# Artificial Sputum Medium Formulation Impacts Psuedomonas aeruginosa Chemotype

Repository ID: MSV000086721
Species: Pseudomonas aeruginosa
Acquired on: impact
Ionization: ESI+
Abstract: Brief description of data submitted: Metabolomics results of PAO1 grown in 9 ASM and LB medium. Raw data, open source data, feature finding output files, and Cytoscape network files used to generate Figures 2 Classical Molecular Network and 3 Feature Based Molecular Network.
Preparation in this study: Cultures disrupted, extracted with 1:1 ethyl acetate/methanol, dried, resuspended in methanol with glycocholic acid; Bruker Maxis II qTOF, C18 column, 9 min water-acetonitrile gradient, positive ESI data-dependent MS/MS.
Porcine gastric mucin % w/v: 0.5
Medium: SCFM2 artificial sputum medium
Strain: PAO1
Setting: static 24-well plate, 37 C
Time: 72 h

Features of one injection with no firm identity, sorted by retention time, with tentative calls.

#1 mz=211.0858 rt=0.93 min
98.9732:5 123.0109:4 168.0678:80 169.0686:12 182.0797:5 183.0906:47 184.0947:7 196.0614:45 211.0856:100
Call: Ion C13H11N2O+, likely [M+H]+ of C13H10N2O; structure open. This scan alone may not settle the call.
Candidates, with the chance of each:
- Pyocyanin, C[n+]1c2ccccc2nc2c([O-])cccc21 as [M+H]+ (20%)
- C[n+]1c2ccccc2nc2cc(O)ccc21 as [M]+ (4%)
- other (76%)
Annotated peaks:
- 211.0856: C13H11N2O+ (precursor)
- 183.0906: C12H11N2+ (CO lost)
- 168.0678: C11H8N2+•

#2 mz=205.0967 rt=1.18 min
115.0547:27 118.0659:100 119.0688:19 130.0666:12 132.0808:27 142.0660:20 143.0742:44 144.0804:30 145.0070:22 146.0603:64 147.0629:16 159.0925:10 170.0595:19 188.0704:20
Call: [M+H]+ of C11H12N2O2, probably Tryptophan, NC(Cc1c[nH]c2ccccc12)C(=O)O.
Candidates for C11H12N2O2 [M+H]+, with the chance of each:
- Tryptophan, NC(Cc1c[nH]c2ccccc12)C(=O)O (70%)
- other (30%)
Annotated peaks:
- 188.0704: C11H10NO2+ (NH3 lost)
- 170.0595: C11H8NO+ (H2O + NH3 lost)
- 159.0925: C10H11N2+ tryptophan immonium
- 146.0603: C9H8NO+ (C2H5NO lost)
- 144.0804: C10H10N+ (CH3NO2 lost)
- 142.0660: C10H8N+ (CH5NO2 lost)
- 132.0808: C9H10N+ (piece *Cc1c[nH]c2ccccc12)
- 118.0659: C8H8N+ (piece *c1c[nH]c2ccccc12)
- 115.0547: C9H7+ (C2H6N2O2 lost)

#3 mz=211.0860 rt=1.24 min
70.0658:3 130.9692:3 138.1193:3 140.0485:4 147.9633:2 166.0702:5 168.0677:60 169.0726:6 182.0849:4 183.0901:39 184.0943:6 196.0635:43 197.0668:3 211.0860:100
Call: Ion C13H11N2O+, likely [M+H]+ of C13H10N2O; structure open. This scan alone may not settle the call.
Candidates, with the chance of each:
- Pyocyanin, C[n+]1c2ccccc2nc2c([O-])cccc21 as [M+H]+ (30%)
- C[n+]1c2ccccc2nc2cc(O)ccc21 as [M]+ (8%)
- other (62%)
Annotated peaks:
- 211.0860: C13H11N2O+ (precursor)
- 196.0635: C12H8N2O+•
- 168.0677: C11H8N2+•
- 140.0485: C10H6N+ (C3H5NO lost)

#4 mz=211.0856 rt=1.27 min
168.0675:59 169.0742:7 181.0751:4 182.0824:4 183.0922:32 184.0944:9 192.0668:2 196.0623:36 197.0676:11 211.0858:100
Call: Ion C13H11N2O+, likely [M+H]+ of C13H10N2O; structure open. This scan alone may not settle the call.
Candidates, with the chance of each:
- Pyocyanin, C[n+]1c2ccccc2nc2c([O-])cccc21 as [M+H]+ (30%)
- C[n+]1c2ccccc2nc2cc(O)ccc21 as [M]+ (3%)
- other (67%)
Annotated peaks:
- 211.0858: C13H11N2O+ (precursor)
- 196.0623: C12H8N2O+•
- 183.0922: C12H11N2+ (CO lost)
- 181.0751: C12H9N2+ (CH2O lost)
- 168.0675: C11H8N2+•

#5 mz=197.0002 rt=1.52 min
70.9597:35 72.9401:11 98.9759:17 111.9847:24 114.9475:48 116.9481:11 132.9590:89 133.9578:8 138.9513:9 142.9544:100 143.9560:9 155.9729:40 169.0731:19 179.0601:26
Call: Reads as inorganic or metal-containing ion.

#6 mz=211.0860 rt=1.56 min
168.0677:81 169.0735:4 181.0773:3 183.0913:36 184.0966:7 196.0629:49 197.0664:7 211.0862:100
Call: Ion C13H11N2O+, likely [M+H]+ of C13H10N2O; structure open. This scan alone may not settle the call.
Candidates, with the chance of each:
- Pyocyanin, C[n+]1c2ccccc2nc2c([O-])cccc21 as [M+H]+ (32%)
- C[n+]1c2ccccc2nc2cc(O)ccc21 as [M]+ (6%)
- other (62%)
Annotated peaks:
- 211.0862: C13H11N2O+ (precursor)
- 196.0629: C12H8N2O+•
- 183.0913: C12H11N2+ (CO lost)
- 168.0677: C11H8N2+•

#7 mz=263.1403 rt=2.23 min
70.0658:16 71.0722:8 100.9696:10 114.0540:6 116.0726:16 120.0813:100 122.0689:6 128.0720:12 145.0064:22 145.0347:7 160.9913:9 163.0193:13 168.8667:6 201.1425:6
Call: Small ions: 120.0813 C8H10N+, 114.0540 C5H8NO2+, 70.0658 C4H8N+. Commonly read as 120.0813 (phenylalanine immonium), 70.0658 (proline immonium), though other structures fit. Candidate ion formulas, none certain: C11H23N2O3S+ (52% of fragment height). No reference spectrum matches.

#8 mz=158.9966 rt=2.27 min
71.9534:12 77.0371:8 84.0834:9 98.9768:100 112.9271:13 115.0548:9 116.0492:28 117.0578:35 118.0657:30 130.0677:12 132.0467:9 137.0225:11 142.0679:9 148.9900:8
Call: Likely iron adduct ion: FeC2H7N4O+.
